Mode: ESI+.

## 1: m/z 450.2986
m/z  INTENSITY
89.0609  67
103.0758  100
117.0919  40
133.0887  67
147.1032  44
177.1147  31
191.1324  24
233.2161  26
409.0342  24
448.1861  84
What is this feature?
Fragments with one fitting formula: 89.0609 C4H9O2+. Possible markers: 89.0609 (polyethylene glycol unit). Retention 4.2 min.

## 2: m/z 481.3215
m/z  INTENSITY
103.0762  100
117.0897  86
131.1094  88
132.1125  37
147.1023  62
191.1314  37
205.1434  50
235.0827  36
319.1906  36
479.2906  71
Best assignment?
No annotation. Retention 5.7 min.

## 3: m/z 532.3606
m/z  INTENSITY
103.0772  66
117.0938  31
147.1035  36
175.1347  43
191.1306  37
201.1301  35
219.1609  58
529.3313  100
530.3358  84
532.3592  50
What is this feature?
Fragments with one fitting formula: 103.0772 C5H11O2+. Retention 5.9 min.

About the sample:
Source: Homo sapiens
MS platform: maXis
Clinical group: healthy
Method: C18 reverse phase, ESI positive, maXis
Extract: ethanol-water 1:1
Material: facial skin swab
Data set: Shiseido skin samples
Repository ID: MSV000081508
